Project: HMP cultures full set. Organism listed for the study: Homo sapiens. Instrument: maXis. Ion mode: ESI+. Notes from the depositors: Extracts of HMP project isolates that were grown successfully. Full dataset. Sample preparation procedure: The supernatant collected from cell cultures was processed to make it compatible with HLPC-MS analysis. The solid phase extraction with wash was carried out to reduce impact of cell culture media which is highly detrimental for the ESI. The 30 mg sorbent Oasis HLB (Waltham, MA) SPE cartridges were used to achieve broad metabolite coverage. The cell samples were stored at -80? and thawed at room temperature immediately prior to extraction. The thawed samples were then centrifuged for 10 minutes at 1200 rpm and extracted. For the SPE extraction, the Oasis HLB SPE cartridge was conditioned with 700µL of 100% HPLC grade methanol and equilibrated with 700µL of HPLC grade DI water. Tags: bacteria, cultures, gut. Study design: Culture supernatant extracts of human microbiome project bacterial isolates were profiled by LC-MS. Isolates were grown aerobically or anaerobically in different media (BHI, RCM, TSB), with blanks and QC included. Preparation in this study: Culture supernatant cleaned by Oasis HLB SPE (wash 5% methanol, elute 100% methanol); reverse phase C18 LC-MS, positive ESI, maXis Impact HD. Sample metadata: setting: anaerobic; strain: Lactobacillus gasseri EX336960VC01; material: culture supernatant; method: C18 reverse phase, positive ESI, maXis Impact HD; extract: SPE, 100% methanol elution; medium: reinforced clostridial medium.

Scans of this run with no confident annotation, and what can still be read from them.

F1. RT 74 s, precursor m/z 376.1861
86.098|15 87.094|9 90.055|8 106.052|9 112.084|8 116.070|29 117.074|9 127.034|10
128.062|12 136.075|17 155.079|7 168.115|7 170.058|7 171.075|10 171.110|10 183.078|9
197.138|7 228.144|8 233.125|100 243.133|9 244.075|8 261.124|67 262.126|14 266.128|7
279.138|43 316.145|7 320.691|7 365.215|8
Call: Ion C19H26N3O5+, likely [M+H]+ of C19H25N3O5; structure open.
Chance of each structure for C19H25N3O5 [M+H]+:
Pro-Tyr-Pro, O=C(NC(Cc1ccc(O)cc1)C(=O)N1CCCC1C(=O)O)C1CCCN1, p=20%
Tyr-Pro-Pro, NC(Cc1ccc(O)cc1)C(=O)N1CCCC1C(=O)N1CCCC1C(=O)O, p=6%
O=C(NC(Cc1cccc(O)c1)C(=O)N1CCCC1C(=O)O)C1CCCN1 (in silico), p=4%
O=C(NC(Cc1ccccc1O)C(=O)N1CCCC1C(=O)O)C1CCCN1 (in silico), p=4%
something else, p=66%
Fragment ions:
279.138 = C17H17N3O+•
266.128 = C16H16N3O+
261.124 = C14H17N2O3+
244.075 = C17H10NO+
243.133 = C11H19N2O4+
171.075 = C7H11N2O3+
136.075 = C8H10NO+
128.062 = C10H8+•
116.070 = C5H10NO2+
90.055 = C3H8NO2+

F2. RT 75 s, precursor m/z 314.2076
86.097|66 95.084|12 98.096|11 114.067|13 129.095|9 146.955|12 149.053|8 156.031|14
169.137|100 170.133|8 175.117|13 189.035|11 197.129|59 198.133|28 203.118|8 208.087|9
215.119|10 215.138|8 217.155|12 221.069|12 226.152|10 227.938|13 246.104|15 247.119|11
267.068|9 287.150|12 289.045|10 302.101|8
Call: Ion formula C15H28N3O4+; adduct and structure open. A better scan would help confirm this.

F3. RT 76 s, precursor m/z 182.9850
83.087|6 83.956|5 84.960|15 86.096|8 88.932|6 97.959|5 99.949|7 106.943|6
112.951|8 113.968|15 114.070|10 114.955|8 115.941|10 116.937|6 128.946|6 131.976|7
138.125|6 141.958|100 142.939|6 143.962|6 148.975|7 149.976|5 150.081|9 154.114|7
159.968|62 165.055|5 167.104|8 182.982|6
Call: Reads as inorganic or metal-containing ion. A better scan would help confirm this.

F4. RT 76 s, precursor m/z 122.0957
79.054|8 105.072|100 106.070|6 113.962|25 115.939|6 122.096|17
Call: Best ion formula, uncertain: C8H12N+. A better scan would help confirm this.

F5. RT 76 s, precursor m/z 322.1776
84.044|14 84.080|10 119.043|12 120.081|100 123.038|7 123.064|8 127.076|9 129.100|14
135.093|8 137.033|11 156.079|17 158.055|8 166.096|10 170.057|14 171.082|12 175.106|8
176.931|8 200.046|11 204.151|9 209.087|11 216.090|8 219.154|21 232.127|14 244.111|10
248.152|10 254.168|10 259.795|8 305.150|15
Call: Ion C16H24N3O4+, likely [M+H]+ of C16H23N3O4; structure open. A better scan would help confirm this.
Chance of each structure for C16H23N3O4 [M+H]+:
Phe-Val-Gly, CC(C)C(NC(=O)C(N)Cc1ccccc1)C(=O)NCC(=O)O, p=14%
Val-Phe-Gly, CC(C)C(N)C(=O)NC(Cc1ccccc1)C(=O)NCC(=O)O, p=12%
CCCC(N)C(=O)NC(Cc1ccccc1)C(=O)NCC(=O)O (in silico), p=4%
something else, p=70%
Fragment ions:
305.150 = C16H21N2O4+ (loss of NH3)
175.106 = C7H15N2O3+
158.055 = C5H8N3O3+
137.033 = C6H5N2O2+
127.076 = C7H11O2+
120.081 = C8H10N+
84.080 = C5H10N+
84.044 = C4H6NO+

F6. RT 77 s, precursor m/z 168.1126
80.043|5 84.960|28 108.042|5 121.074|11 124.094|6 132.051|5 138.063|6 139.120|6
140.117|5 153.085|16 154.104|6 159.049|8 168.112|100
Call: Ion formula C8H14N3O+; adduct and structure open. A better scan would help confirm this.

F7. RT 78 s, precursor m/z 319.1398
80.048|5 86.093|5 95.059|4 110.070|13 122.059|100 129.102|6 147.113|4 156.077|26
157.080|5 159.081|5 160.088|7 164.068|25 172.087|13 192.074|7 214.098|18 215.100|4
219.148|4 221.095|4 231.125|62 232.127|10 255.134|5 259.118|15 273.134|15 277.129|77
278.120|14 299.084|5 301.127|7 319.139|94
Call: Ion C15H19N4O4+, likely [M+H]+ of C15H18N4O4; structure open. Likely class: Carboxylic acids and derivatives.
Chance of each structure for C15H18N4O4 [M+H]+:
CC(=O)c1cccn1CCC(=O)NC(Cc1cnc[nH]1)C(=O)O (in silico), p=17%
something else, p=83%
Fragment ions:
319.139 = C15H19N4O4+ precursor
301.127 = C15H17N4O3+ (loss of H2O)
277.129 = C13H17N4O3+ (loss of C2H2O)
273.134 = C14H17N4O2+ (loss of CH2O2)
259.118 = C13H15N4O2+ (loss of C2H4O2)
219.148 = C13H19N2O+ (loss of C2N2O3)
172.087 = C10H10N3+
164.068 = C7H8N4O+•
159.081 = C11H11O+
156.077 = C6H10N3O2+
129.102 = C6H13N2O+
122.059 = C7H8NO+
95.059 = C5H7N2+
80.048 = C5H6N+

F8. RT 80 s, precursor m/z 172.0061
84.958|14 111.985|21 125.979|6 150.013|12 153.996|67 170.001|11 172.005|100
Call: Ion C6H6NO3S+, likely [M+H]+ of C6H5NO3S; structure open. A better scan would help confirm this.
Chance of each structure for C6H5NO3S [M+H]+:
2-acetyl-1,3-thiazole-4-carboxylic acid, CC(=O)c1nc(C(=O)O)cs1, p=33%
something else, p=67%
Fragment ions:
153.996 = C6H4NO2S+ (loss of H2O)
111.985 = C4H2NOS+ (loss of C2H4O2)

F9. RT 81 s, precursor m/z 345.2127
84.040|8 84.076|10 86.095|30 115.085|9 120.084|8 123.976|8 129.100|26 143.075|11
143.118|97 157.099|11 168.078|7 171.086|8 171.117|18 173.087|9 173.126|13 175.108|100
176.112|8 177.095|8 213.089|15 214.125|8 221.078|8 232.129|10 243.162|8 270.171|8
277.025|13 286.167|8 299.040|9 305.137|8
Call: Best ion formula, uncertain: C15H29N4O5+.
Fragment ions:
270.171 = C14H24NO4+ (loss of CH5N3O)
232.129 = C9H18N3O4+
213.089 = C12H11N3O+•
175.108 = C7H15N2O3+
171.117 = C13H15+
171.086 = C6H11N4O2+
143.118 = C7H15N2O+

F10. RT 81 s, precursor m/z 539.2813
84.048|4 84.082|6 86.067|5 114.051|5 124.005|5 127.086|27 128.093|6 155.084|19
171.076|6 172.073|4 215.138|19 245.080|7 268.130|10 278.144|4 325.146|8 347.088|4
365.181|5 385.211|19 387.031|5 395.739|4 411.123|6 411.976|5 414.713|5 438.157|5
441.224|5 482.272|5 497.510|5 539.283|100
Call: Ion C24H39N6O8+, likely [M+H]+ of C24H38N6O8; structure open. Likely class: Polypeptides. A better scan would help confirm this.
Chance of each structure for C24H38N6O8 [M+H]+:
CC(C)C(NC(=O)C1CCCN1C(=O)CNC(=O)C1CC(O)CN1C(=O)C1CCCN1C(=O)CN)C(=O)O (in silico), p=19%
something else, p=81%
Fragment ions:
539.283 = C24H39N6O8+ precursor
482.272 = C23H38N4O7+•
411.123 = C15H19N6O8+
385.211 = C22H29N2O4+
365.181 = C17H25N4O5+
325.146 = C9H21N6O7+
278.144 = C9H20N5O5+
215.138 = C10H19N2O3+
171.076 = C7H11N2O3+
127.086 = C6H11N2O+
84.082 = C5H10N+

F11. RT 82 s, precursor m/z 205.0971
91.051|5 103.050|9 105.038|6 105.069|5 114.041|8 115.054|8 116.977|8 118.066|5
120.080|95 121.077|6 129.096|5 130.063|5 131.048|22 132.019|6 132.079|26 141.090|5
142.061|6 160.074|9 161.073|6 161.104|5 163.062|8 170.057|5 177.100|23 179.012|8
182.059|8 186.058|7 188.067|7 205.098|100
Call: Ion C11H13N2O2+, likely [M+H]+ of C11H12N2O2; structure open. A better scan would help confirm this.
Chance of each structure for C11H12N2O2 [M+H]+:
O=C1CNC(=O)C(Cc2ccccc2)N1, p=38%
5-benzyl-1,3-diazinane-4,6-dione, O=C1NCNC(=O)C1Cc1ccccc1, p=3%
something else, p=59%
Fragment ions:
205.098 = C11H13N2O2+ precursor
132.079 = C9H10N+ (loss of C2H3NO2)
131.048 = C9H7O+ (loss of C2H6N2O)
121.077 = C7H9N2+ (loss of C4H4O2)
120.080 = C8H10N+ (loss of C3H3NO2)
118.066 = C8H8N+ (loss of C3H5NO2)
115.054 = C9H7+ (loss of C2H6N2O2)
105.069 = C8H9+
103.050 = C3H7N2O2+
91.051 = C2H7N2O2+

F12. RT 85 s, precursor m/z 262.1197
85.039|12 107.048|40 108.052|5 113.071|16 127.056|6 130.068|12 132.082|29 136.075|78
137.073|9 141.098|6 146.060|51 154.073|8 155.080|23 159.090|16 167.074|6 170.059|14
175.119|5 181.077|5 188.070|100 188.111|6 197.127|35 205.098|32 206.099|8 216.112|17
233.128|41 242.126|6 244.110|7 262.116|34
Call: Tentatively Glycyl-tryptophan, NCC(=O)NC(Cc1c[nH]c2ccccc12)C(=O)O or a related isomer (C13H15N3O3, [M+H]+). Likely class: Carboxylic acids and derivatives.
Chance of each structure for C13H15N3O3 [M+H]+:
Glycyl-tryptophan, NCC(=O)NC(Cc1c[nH]c2ccccc12)C(=O)O, p=62%
something else, p=38%
Fragment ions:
262.116 = C13H16N3O3+ precursor
216.112 = C12H14N3O+ (loss of CH2O2)
205.098 = C11H13N2O2+ (loss of C2H3NO)
188.070 = C11H10NO2+ (loss of C2H6N2O)
181.077 = C12H9N2+ (loss of CH7NO3)
170.059 = C11H8NO+ (loss of C2H8N2O2)
159.090 = C10H11N2+
155.080 = C7H11N2O2+
146.060 = C9H8NO+
136.075 = C8H10NO+
113.071 = C5H9N2O+
107.048 = C7H7O+
85.039 = C3H5N2O+

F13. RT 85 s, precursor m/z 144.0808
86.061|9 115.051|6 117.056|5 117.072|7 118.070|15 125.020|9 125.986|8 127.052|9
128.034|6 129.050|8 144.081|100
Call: Best ion formula, uncertain: C10H10N+. A better scan would help confirm this.

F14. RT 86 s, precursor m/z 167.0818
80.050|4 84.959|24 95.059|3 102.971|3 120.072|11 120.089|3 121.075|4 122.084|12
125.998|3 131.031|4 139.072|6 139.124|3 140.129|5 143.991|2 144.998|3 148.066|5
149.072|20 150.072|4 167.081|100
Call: Best ion formula, uncertain: C8H11N2O2+. Possibly formed in the source.

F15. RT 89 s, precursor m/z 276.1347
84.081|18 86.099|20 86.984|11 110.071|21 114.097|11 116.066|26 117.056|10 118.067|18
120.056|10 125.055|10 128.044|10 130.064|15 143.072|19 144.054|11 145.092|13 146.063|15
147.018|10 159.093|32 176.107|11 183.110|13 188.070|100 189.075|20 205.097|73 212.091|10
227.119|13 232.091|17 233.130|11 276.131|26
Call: Ion C14H18N3O3+, likely [M+H]+ of C14H17N3O3; structure open. Likely class: Carboxylic acids and derivatives.
Chance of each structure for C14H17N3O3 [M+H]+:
Alanyl-tryptophan, CC(N)C(=O)NC(Cc1c[nH]c2ccccc12)C(=O)O, p=38%
CC(N)C(=O)NC(Cc1cc2ccccc2[nH]1)C(=O)O, p=3%
2-(3-aminopropanoylamino)-3-(1H-indol-3-yl)propanoic acid, NCCC(=O)NC(Cc1c[nH]c2ccccc12)C(=O)O (in silico), p=3%
something else, p=56%
Fragment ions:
276.131 = C14H18N3O3+ precursor
205.097 = C11H13N2O2+ (loss of C3H5NO)
188.070 = C11H10NO2+ (loss of C3H8N2O)
176.107 = C11H14NO+
144.054 = C8H6N3+
143.072 = C10H9N+•
130.064 = C9H8N+
128.044 = C4H6N3O2+
120.056 = C6H6N3+
110.071 = C5H8N3+
84.081 = C5H10N+

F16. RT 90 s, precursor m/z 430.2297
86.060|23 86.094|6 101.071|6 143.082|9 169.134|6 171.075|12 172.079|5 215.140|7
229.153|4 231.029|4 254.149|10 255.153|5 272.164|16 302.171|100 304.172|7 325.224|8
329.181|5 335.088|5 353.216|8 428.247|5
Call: Ion C18H32N5O7+, likely [M+H]+ of C18H31N5O7; structure open. Likely class: Carboxylic acids and derivatives. A better scan would help confirm this.
Fragment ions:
353.216 = C17H29N4O4+ (loss of CH3NO3)
329.181 = C14H25N4O5+
325.224 = C16H29N4O3+
302.171 = C13H24N3O5+
255.153 = C9H23N2O6+
254.149 = C12H20N3O3+
215.140 = C10H19N2O3+
171.075 = C7H11N2O3+
169.134 = C9H17N2O+
143.082 = C6H11N2O2+
101.071 = C4H9N2O+
86.060 = C4H8NO+

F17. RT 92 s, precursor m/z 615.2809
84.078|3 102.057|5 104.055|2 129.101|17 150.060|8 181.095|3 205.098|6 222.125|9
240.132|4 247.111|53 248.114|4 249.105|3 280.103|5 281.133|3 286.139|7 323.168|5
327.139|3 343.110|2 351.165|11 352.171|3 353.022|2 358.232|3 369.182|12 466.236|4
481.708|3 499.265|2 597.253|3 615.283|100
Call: Ion C26H43N6O9S+, likely [M+H]+ of C26H42N6O9S; structure open. Likely class: Polypeptides.
Chance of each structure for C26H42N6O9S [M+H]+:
CSCCC(NC(=O)C1CCCN1C(=O)C(CCC(=O)O)NC(=O)C(CCCCN)NC(=O)C1CCC(=O)N1)C(=O)O (in silico), p=23%
something else, p=77%
Fragment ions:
615.283 = C26H43N6O9S+ precursor
466.236 = C23H36N3O5S+
343.110 = C14H19N2O8+
286.139 = C12H20N3O5+
249.105 = C13H17N2OS+
129.101 = C6H13N2O+

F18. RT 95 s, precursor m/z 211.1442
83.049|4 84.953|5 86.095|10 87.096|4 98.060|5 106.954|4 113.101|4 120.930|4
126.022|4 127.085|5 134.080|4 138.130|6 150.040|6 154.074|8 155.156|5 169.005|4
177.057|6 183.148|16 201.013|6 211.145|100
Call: Tentatively Cyclo(proline-leucine), CC(C)CC1NC(=O)C2CCCN2C1=O or a related isomer (C11H18N2O2, [M+H]+).

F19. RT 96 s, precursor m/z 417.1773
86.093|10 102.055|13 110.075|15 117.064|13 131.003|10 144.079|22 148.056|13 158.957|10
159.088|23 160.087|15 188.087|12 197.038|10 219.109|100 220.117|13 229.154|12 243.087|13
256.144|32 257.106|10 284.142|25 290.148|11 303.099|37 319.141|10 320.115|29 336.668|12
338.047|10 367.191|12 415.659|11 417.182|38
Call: Ion C20H25N4O6+, likely [M+H]+ of C20H24N4O6; structure open. A better scan would help confirm this.
Chance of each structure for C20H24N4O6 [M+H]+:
O=C(O)CC(NC(=O)C(Cc1c[nH]c2ccccc12)NC(=O)C1CCCN1)C(=O)O, p=16%
something else, p=84%
Fragment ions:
320.115 = C19H16N2O3+•
303.099 = C18H13N3O2+•
290.148 = C15H20N3O3+
284.142 = C18H20O3+•
257.106 = C18H13N2+
256.144 = C15H18N3O+
220.117 = C9H18NO5+
219.109 = C7H15N4O4+
160.087 = C9H10N3+
159.088 = C5H11N4O2+
144.079 = C10H10N+
102.055 = C4H8NO2+
